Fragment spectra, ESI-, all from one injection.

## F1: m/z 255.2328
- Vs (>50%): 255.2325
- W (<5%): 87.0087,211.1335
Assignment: Best ion formula, uncertain: C16H31O2-. A better scan would help confirm this. Retention time: 8.3 min. Energy setting: 30.

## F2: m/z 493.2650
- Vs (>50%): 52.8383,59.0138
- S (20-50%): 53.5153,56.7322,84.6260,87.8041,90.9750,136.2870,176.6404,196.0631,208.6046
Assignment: Best ion formula, uncertain: C23H41O11-. Another ion of the same compound would help confirm this. Much of the strong signal is not assigned to this ion. The spectrum may be mixed. Retention time: 8.3 min. Energy setting: 30.

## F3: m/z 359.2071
- Vs (>50%): 59.0138 [C2H3O2-]
- M (5-20%): 51.8888,87.0451 [C4H7O2-],89.2250,110.6691,113.0609 [C6H9O2-],144.3026,144.3337,297.5924
Assignment: Best ion formula, uncertain: C18H31O7-. Estimated probability 0.83. The spectrum may be mixed. Retention time: 8.3 min. Energy setting: 30.

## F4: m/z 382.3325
- Vs (>50%): 354.3378 [C22H44NO2- loss of CO]
- S (20-50%): 309.3163 [C21H41O- loss of C2H3NO2]
- M (5-20%): 178.9712,382.3374
- W (<5%): 100.1132 [C6H14N-]
Assignment: Best ion formula, uncertain: C23H44NO3-. Estimated probability 0.79. Retention time: 8.3 min. Energy setting: 30.

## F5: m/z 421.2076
- Vs (>50%): 59.0139 [C2H3O2-],97.0661 [C6H9O-],102.9245,129.1415,292.1164,298.3644
Assignment: Best ion formula, uncertain: C19H33O10-. A better scan would help confirm this. Estimated probability 0.88. Retention time: 8.3 min. Energy setting: 30.

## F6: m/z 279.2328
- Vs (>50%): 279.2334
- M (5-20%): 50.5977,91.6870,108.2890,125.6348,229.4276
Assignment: The ion is C18H31O2-. May be an in-source fragment. Retention time: 8.3 min. Energy setting: 30.

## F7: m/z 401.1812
- Vs (>50%): 59.0137 [C2H3O2-]
- M (5-20%): 93.4641,182.4973,183.2710,195.1100,321.9007
Assignment: Best ion formula, uncertain: C19H29O9-. Estimated probability 0.85. The spectrum may be mixed. Retention time: 8.3 min. Energy setting: 30.

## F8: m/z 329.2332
- Vs (>50%): 59.0137 [C2H3O2-]
- S (20-50%): 73.0296 [C3H5O2-],87.0086 [C3H3O3-],143.0714 [C7H11O3- loss of C11H22O2],186.2349,249.1870 [C16H25O2- loss of C2H8O3],329.2305 [C18H33O5- precursor]
- M (5-20%): 147.8539
Assignment: Best ion formula, uncertain: C18H33O5-. Estimated probability 0.56. The spectrum may be mixed. Retention time: 8.3 min. Energy setting: 30.

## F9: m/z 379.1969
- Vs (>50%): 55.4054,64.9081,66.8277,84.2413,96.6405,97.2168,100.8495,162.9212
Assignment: Best ion formula, uncertain: C17H31O9-. A better scan would help confirm this. Much of the strong signal is not assigned to this ion. Retention time: 8.3 min. Energy setting: 30.

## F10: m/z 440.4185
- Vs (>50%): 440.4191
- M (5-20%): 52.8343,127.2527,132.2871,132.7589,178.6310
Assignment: Best ion formula, uncertain: C28H55O3-. The selected precursor is its M+1 isotope peak. Retention time: 8.3 min. Energy setting: 30.

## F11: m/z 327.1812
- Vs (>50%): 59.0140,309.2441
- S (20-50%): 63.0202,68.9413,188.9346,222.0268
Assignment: Best ion formula, uncertain: C17H27O6-. A better scan would help confirm this. The spectrum may be mixed. Retention time: 8.3 min. Energy setting: 30.

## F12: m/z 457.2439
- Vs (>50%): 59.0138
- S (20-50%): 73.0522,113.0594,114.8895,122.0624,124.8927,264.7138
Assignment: Best ion formula, uncertain: C23H37O9-. A better scan would help confirm this. Much of the strong signal is not assigned to this ion. The spectrum may be mixed. Retention time: 8.3 min. Energy setting: 30.

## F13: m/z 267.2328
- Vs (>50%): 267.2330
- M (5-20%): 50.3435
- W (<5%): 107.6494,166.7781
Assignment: Best ion formula, uncertain: C17H31O2-. Another ion of the same compound would help confirm this. Retention time: 8.3 min. Energy setting: 30.

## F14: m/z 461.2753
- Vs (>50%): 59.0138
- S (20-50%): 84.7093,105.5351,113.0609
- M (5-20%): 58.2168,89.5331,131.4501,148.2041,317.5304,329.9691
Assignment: Best ion formula, uncertain: C23H41O9-. Another ion of the same compound would help confirm this. Much of the strong signal is not assigned to this ion. The spectrum may be mixed. Retention time: 8.2 min. Energy setting: 30.

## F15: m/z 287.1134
- Vs (>50%): 59.0138 [C2H3O2-]
- S (20-50%): 227.9742
- M (5-20%): 87.0087 [C3H3O3-],97.0660 [C6H9O- loss of C7H10O6],99.0452 [C5H7O2- loss of C8H12O5],113.0619,203.9736,227.0930 [C11H15O5- loss of C2H4O2],228.9824,265.9450,266.3048,287.1139 [C13H19O7- precursor]
Assignment: Best ion formula, uncertain: C13H19O7-. Estimated probability 0.56. The spectrum may be mixed. Retention time: 8.3 min. Energy setting: 30.

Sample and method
Instrument: Thermo Orbitrap ID-X Tribrid
Preparation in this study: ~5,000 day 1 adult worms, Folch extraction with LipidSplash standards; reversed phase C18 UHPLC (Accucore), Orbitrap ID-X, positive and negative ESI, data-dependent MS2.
Method: negative mode lipidomics, C18
Run type: pooled QC
This injection: chromatography: Reversed phase; Thermo Accucore Vanquish C18+ UHPLC (100 x 2.1mm, 1.5um); material: Worms
Study: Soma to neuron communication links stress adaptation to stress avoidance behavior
